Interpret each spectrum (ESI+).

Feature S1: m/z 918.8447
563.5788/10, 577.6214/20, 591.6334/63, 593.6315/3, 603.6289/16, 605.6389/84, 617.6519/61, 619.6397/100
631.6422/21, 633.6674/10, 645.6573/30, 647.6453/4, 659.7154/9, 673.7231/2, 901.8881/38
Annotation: Ion formula probably C58H112NO6+. Observed at 4383 s.

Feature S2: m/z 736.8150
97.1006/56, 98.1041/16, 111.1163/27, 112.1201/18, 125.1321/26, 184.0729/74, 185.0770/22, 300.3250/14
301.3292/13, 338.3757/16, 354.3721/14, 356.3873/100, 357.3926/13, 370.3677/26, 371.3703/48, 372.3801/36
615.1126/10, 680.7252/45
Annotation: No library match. Formula: undetermined. Low-mass fragments fit 125.1321 C9H17+, 111.1163 C8H15+, 97.1006 C7H13+. Observed at 4384 s.

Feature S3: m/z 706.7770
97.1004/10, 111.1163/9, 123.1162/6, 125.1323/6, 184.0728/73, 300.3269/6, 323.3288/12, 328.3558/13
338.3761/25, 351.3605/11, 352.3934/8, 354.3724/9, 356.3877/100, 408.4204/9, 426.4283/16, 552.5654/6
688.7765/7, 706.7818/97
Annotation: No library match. Formula: undetermined. Low-mass fragments fit 125.1323 C9H17+, 123.1162 C9H15+, 111.1163 C8H15+, 97.1004 C7H13+. Observed at 4389 s.

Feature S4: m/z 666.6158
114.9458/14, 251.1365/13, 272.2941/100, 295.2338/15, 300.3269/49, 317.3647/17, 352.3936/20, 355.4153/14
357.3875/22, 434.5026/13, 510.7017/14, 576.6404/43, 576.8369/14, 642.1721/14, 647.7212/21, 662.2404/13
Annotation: Ion formula C45H80NO2+; adduct and structure open. This scan alone may not settle the call. Observed at 4392 s.

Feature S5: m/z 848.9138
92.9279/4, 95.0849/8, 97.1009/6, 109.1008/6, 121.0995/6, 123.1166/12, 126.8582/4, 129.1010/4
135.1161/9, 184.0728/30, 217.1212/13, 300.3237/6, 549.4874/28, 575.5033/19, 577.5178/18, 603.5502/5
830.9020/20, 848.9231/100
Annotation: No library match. Formula: undetermined. Precursor loses H2O to 830.9020. Low-mass fragments fit 135.1161 C10H15+, 123.1166 C9H15+, 109.1008 C8H13+, 97.1009 C7H13+, 95.0849 C7H11+. Observed at 4395 s.

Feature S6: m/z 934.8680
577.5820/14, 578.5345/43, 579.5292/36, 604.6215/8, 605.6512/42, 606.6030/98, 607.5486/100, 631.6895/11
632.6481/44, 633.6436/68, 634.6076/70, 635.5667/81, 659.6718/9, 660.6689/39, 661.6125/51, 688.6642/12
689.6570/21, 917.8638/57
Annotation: Ion formula probably C59H114NO6+. What was isolated is the M+2 isotope of that ion. Observed at 4400 s.

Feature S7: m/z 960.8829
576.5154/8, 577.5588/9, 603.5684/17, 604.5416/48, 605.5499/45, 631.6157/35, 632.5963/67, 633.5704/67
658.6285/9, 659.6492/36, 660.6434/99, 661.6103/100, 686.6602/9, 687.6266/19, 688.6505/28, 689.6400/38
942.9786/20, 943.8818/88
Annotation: Ion formula probably C61H116NO6+. What was isolated is the M+2 isotope of that ion. Observed at 4404 s.

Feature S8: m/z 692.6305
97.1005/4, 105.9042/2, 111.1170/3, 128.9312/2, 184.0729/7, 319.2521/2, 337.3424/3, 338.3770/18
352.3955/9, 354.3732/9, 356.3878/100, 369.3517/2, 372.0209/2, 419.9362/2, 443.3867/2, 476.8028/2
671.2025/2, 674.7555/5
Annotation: Ion formula C47H82NO2+; adduct and structure open. This scan alone may not settle the call. Estimated probability 0.98. Observed at 4404 s.
Peaks:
356.3878 C23H50NO+
354.3732 C23H48NO+
338.3770 C23H48N+
97.1005 C7H13+

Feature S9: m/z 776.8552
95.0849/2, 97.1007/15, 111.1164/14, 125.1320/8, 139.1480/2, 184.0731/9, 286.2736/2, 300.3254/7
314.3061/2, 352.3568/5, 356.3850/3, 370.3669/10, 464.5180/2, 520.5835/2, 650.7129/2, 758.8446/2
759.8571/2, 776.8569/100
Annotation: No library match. Formula: undetermined. Precursor loses H2O to 758.8446. Low-mass fragments fit 139.1480 C10H19+, 125.1320 C9H17+, 111.1164 C8H15+, 97.1007 C7H13+, 95.0849 C7H11+. Observed at 4410 s.

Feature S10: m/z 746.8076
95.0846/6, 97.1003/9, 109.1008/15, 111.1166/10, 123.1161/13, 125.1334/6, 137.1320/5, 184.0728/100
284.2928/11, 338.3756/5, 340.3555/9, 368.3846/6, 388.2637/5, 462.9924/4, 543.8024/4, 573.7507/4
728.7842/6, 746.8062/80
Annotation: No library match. Formula: undetermined. Low-mass fragments fit 137.1320 C10H17+, 123.1161 C9H15+, 111.1166 C8H15+, 109.1008 C8H13+, 97.1003 C7H13+, 95.0846 C7H11+. Observed at 4411 s.

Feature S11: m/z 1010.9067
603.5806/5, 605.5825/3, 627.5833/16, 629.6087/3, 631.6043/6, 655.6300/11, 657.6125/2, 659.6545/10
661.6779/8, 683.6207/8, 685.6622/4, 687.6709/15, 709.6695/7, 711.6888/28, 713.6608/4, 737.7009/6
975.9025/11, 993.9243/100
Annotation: Ion formula probably C65H120NO6+. Much of the strong signal is not assigned to this ion. Observed at 4415 s.

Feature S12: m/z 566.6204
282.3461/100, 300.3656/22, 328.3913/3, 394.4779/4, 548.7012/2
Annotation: Ion formula C38H80NO+; adduct and structure open. This scan alone may not settle the call. Observed at 4421 s.

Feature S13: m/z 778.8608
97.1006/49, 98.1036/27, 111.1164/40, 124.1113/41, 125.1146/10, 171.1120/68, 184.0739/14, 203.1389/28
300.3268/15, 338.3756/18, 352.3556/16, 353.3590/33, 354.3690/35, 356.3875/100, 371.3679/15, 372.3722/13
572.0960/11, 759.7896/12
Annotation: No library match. Formula: undetermined. Low-mass fragments fit 171.1120 C8H15N2O2+, 124.1113 C8H14N+, 111.1164 C8H15+, 97.1006 C7H13+. Observed at 4421 s.

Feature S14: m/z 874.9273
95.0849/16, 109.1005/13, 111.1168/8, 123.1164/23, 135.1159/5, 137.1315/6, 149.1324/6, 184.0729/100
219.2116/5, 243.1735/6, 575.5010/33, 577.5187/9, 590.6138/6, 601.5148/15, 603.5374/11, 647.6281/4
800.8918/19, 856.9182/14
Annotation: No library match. Formula: undetermined. Precursor loses H2O to 856.9182. Low-mass fragments fit 149.1324 C11H17+, 137.1315 C10H17+, 135.1159 C10H15+, 123.1164 C9H15+, 111.1168 C8H15+, 109.1005 C8H13+, 95.0849 C7H11+. Observed at 4424 s.

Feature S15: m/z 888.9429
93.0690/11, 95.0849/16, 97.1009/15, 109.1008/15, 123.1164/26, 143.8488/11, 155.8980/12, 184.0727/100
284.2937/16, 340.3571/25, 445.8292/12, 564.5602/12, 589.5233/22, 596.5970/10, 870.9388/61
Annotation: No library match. Formula: undetermined. Low-mass fragments fit 123.1164 C9H15+, 109.1008 C8H13+, 97.1009 C7H13+, 95.0849 C7H11+, 93.0690 C7H9+. Observed at 4425 s.

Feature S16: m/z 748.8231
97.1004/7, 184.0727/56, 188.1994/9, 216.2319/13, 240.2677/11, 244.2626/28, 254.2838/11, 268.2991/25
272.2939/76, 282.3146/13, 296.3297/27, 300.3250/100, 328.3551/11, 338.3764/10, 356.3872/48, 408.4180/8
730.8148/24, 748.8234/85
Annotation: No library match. Formula: undetermined. Precursor loses H2O to 730.8148. Low-mass fragments fit 97.1004 C7H13+. Observed at 4426 s.

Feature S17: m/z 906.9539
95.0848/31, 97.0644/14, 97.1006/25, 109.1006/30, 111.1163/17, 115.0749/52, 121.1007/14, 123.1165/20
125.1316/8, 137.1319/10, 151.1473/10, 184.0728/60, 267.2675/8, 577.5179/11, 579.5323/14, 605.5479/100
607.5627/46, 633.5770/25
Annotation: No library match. Formula: undetermined. Low-mass fragments fit 151.1473 C11H19+, 137.1319 C10H17+, 125.1316 C9H17+, 123.1165 C9H15+, 121.1007 C9H13+, 115.0749 C6H11O2+, 111.1163 C8H15+, 109.1006 C8H13+, 97.1006 C7H13+, 97.0644 C6H9O+, 95.0848 C7H11+. Observed at 4427 s.

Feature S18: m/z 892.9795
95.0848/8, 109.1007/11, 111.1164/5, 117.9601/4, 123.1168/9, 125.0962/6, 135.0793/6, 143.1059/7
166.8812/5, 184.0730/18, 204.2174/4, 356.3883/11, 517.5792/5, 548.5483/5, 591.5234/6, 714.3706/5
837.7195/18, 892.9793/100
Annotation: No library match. Formula: undetermined. Low-mass fragments fit 143.1059 C8H15O2+, 125.0962 C8H13O+, 123.1168 C9H15+, 111.1164 C8H15+, 109.1007 C8H13+, 95.0848 C7H11+. Observed at 4433 s.

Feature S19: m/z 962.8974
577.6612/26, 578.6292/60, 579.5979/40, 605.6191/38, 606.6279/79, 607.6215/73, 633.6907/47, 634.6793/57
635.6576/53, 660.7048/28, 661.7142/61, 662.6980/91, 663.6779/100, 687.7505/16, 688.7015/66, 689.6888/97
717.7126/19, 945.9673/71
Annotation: Ion formula probably C61H118NO6+. What was isolated is the M+2 isotope of that ion. Observed at 4437 s.

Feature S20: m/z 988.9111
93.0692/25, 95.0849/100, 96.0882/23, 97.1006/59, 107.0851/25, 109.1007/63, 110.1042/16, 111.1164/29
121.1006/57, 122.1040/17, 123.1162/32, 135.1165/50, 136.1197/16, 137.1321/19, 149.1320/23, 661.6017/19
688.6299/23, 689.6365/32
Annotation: Ion formula probably C63H120NO6+. Observed at 4438 s.

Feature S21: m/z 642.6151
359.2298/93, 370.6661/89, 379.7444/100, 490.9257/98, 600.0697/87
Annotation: Ion formula probably C43H80NO2+. Observed at 4449 s.

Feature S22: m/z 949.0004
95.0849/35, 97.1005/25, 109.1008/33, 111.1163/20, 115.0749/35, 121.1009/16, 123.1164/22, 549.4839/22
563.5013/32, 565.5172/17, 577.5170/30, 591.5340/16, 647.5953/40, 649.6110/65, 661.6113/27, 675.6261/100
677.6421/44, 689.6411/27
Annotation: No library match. Formula: undetermined. Low-mass fragments fit 123.1164 C9H15+, 121.1009 C9H13+, 115.0749 C6H11O2+, 111.1163 C8H15+, 109.1008 C8H13+, 97.1005 C7H13+, 95.0849 C7H11+. Observed at 4453 s.

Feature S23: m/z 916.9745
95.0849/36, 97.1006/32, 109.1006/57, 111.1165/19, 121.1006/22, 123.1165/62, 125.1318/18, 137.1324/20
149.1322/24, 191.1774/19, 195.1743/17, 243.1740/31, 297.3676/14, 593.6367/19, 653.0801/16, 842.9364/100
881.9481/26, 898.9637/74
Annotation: Ion formula probably C62H126NO2+. Estimated probability 0.58. Observed at 4461 s.
Peaks:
898.9637 C62H124NO+ (H2O lost)
842.9364 C59H120N+ (C3H6O2 lost)
195.1743 C13H23O+
149.1322 C11H17+
137.1324 C10H17+
125.1318 C9H17+
123.1165 C9H15+
121.1006 C9H13+
111.1165 C8H15+
109.1006 C8H13+
97.1006 C7H13+
95.0849 C7H11+

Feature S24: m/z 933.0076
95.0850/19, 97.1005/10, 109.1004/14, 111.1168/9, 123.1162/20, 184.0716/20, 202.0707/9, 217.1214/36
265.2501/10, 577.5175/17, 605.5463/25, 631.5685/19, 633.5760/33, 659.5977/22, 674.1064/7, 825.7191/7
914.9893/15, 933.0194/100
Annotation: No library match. Formula: undetermined. Low-mass fragments fit 123.1162 C9H15+, 111.1168 C8H15+, 109.1004 C8H13+, 97.1005 C7H13+, 95.0850 C7H11+. Observed at 4463 s.

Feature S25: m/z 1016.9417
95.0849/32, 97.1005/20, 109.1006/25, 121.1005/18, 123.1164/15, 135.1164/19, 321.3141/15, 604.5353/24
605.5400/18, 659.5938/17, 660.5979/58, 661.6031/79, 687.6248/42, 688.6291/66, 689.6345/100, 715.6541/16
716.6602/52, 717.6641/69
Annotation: Ion formula probably C65H124NO6+. What was isolated is the M+2 isotope of that ion. Observed at 4466 s.

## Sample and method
Organism: Homo sapiens
Mass spectrometer: LTQ Orbitrap Velos
Preparation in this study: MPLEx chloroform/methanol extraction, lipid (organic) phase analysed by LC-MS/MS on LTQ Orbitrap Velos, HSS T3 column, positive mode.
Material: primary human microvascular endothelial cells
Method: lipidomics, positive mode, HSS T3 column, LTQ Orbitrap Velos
Treatment: icMERS-CoV infection
Extract: MPLEx chloroform phase (lipids)
Time: 24 h
Study: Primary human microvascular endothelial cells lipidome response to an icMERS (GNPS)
Keywords: omics, lipidomics, MERS-CoV
